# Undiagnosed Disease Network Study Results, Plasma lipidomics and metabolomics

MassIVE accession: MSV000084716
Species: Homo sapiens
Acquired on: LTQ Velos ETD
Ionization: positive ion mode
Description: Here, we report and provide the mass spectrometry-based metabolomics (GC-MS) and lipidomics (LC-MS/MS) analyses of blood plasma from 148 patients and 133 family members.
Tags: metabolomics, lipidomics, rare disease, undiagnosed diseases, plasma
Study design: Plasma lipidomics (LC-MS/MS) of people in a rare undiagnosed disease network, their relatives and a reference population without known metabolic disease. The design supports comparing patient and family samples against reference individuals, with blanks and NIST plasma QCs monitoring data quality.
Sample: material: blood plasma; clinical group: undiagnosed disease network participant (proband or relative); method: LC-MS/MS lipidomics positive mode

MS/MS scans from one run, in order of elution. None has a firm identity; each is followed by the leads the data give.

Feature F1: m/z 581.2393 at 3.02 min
m/z 253.0972 (1000) <C15H13N2O2+> / 581.2388 (851) <precursor> / 295.1076 (700) <C17H15N2O3+> / 297.1234 (558) <C17H17N2O3+> / 283.1079 (522) <C16H15N2O3+> / 537.2492 (500) <C32H33N4O4+ (loss of CO2)> / 522.2263 (438) / 463.2132 (324) / 402.1813 (173) <C24H24N3O3+> / 430.1768 (134) <C25H24N3O4+> / 299.1391 (132) <C17H19N2O3+> / 241.0974 (128) <C14H13N2O2+> / 563.2283 (120) <C33H31N4O5+ (loss of H2O)> / 508.2094 (83) / 521.2186 (81) <C31H29N4O4+ (loss of C2H4O2)> / 251.1181 (68) <C16H15N2O+> / 507.2031 (60) <C30H27N4O4+ (loss of C3H6O2)> / 519.2421 (54) / 535.2319 (42) <C32H31N4O4+ (loss of CH2O2)> / 464.2208 (41) <C31H30NO3+>.
Which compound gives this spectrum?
Ion C33H33N4O6+, likely [M+H]+ of C33H32N4O6; structure open. Likely class: Tetrapyrroles and derivatives.
Possible structures for C33H32N4O6 [M+H]+ (probability): C#CC1=C(C)C(=O)NC1=Cc1[nH]c(C=C2N=C(C=C3NC(=O)C(C=C)=C3C)C(C)=C2CCC(=O)O)c(CCC(=O)O)c1C (in silico) 0.07; C=CC1=C(C)C(=Cc2[nH]c(C=C3NC(=O)C(C=CC(=O)O)=C3C)c(C)c2C=C)N=C1C=C1NC(=O)C(CCC(=O)O)=C1C (in silico) 0.03; other 0.90

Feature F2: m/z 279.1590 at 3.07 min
m/z 149.0233 (1000) <C8H5O3+>.
Which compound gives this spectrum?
Ion C16H23O4+, likely [M+H]+ of C16H22O4; structure open. Likely class: Benzene and substituted derivatives.
Possible structures for C16H22O4 [M+H]+ (probability): Dibutyl phthalate, CCCCOC(=O)c1ccccc1C(=O)OCCCC 0.30; Diisobutyl phthalate, CC(C)COC(=O)c1ccccc1C(=O)OCC(C)C 0.11; MEHP, CCCCC(CC)COC(=O)c1ccccc1C(=O)O 0.08; Octyl hydrogen phthalate, CCCCCCCCOC(=O)c1ccccc1C(=O)O 0.05; other 0.46

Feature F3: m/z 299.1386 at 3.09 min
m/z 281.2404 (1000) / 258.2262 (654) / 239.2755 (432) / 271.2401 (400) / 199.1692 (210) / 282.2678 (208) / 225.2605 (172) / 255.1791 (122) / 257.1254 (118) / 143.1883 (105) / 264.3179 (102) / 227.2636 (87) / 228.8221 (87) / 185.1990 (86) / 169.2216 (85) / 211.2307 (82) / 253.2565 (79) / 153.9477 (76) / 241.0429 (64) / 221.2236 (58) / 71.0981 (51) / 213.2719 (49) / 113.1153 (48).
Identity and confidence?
Ion formula probably C17H19N2O3+. This scan alone may not settle the call. Much of the strong signal is not assigned to this ion.

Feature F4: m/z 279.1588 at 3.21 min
m/z 149.0233 (1000) <C8H5O3+> / 220.9694 (49) / 95.0850 (49) <C7H11+>.
What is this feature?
Ion C16H23O4+, likely [M+H]+ of C16H22O4; structure open.
Possible structures for C16H22O4 [M+H]+ (probability): Dibutyl phthalate, CCCCOC(=O)c1ccccc1C(=O)OCCCC 0.30; Diisobutyl phthalate, CC(C)COC(=O)c1ccccc1C(=O)OCC(C)C 0.11; MEHP, CCCCC(CC)COC(=O)c1ccccc1C(=O)O 0.08; Octyl hydrogen phthalate, CCCCCCCCOC(=O)c1ccccc1C(=O)O 0.05; other 0.46

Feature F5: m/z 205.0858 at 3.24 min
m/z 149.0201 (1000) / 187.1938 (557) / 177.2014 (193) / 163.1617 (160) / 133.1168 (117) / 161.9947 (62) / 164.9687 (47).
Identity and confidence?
Ion formula probably C12H13O3+. This scan alone may not settle the call. Much of the strong signal is not assigned to this ion.

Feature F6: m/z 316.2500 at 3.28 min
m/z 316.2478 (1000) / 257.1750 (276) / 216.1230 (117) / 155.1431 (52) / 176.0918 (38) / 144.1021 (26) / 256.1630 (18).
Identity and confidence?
Small ions: 155.1431 C10H19O+, 144.1021 C7H14NO2+.

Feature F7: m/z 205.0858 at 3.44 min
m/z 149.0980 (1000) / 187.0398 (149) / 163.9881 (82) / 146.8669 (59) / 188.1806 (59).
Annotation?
Ion formula probably C12H13O3+. This scan alone may not settle the call. Much of the strong signal is not assigned to this ion.

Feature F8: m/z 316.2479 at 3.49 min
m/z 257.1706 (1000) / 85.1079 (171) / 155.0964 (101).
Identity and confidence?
Ion formula probably C17H34NO4+. Much of the strong signal is not assigned to this ion.

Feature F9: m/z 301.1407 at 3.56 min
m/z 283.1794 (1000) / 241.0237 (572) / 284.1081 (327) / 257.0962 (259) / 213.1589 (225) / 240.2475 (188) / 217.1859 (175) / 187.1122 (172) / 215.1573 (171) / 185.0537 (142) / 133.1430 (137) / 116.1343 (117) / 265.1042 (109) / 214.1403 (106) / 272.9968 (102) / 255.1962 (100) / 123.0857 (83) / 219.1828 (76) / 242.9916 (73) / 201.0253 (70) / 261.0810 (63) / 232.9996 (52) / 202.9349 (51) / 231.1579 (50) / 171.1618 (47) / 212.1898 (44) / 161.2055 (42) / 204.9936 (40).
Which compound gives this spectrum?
The ion is C16H22NaO4+. This ion alone may not settle the call. Much of the strong signal is not assigned to this ion.

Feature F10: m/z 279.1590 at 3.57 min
m/z 149.0232 (1000) <C8H5O3+> / 201.0454 (77) / 95.0853 (63) <C7H11+> / 261.2222 (49) / 219.0571 (49) / 220.9703 (47).
Identity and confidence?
Ion C16H23O4+, likely [M+H]+ of C16H22O4; structure open.
Possible structures for C16H22O4 [M+H]+ (probability): Dibutyl phthalate, CCCCOC(=O)c1ccccc1C(=O)OCCCC 0.30; Diisobutyl phthalate, CC(C)COC(=O)c1ccccc1C(=O)OCC(C)C 0.08; MEHP, CCCCC(CC)COC(=O)c1ccccc1C(=O)O 0.05; Octyl hydrogen phthalate, CCCCCCCCOC(=O)c1ccccc1C(=O)O 0.05; other 0.52

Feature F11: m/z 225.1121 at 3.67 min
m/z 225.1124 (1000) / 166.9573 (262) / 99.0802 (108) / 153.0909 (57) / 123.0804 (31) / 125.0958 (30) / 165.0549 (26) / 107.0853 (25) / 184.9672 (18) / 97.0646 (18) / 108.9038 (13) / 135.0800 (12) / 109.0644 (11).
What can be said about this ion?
The ion is C12H17O4+. This scan alone may not settle the call.

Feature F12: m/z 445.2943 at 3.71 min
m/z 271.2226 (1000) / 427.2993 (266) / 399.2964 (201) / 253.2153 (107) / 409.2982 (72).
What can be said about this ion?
The ion is C27H41O5+. This scan alone may not settle the call. Much of the strong signal is not assigned to this ion.

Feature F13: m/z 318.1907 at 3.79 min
m/z 113.0595 (1000) <C6H9O2+> / 94.0316 (67) / 212.2143 (65) / 113.8409 (60) / 181.8435 (60) / 254.7572 (59) / 263.9538 (58) / 101.0589 (52) <C5H9O2+>.
Identity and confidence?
Ion C15H28NO6+, likely [M+NH4]+ of C15H24O6; structure open. This scan alone may not settle the call.

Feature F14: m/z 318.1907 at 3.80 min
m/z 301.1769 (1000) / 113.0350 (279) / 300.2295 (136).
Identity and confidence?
The ion is C15H28NO6+. This scan alone may not settle the call. Much of the strong signal is not assigned to this ion.

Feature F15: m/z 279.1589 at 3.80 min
m/z 149.0233 (1000) <C8H5O3+> / 95.0851 (103) <C7H11+> / 220.9707 (83) / 123.1164 (48) <C9H15+> / 109.1008 (46) <C8H13+> / 261.2216 (46).
Best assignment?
Ion C16H23O4+, likely [M+H]+ of C16H22O4; structure open. Likely class: Benzene and substituted derivatives.
Possible structures for C16H22O4 [M+H]+ (probability): Dibutyl phthalate, CCCCOC(=O)c1ccccc1C(=O)OCCCC 0.30; Diisobutyl phthalate, CC(C)COC(=O)c1ccccc1C(=O)OCC(C)C 0.11; MEHP, CCCCC(CC)COC(=O)c1ccccc1C(=O)O 0.08; Octyl hydrogen phthalate, CCCCCCCCOC(=O)c1ccccc1C(=O)O 0.05; other 0.46

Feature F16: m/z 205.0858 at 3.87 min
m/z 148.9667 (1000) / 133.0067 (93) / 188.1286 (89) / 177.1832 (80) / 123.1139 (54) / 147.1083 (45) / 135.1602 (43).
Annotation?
Ion formula probably C12H13O3+. This scan alone may not settle the call. Much of the strong signal is not assigned to this ion.
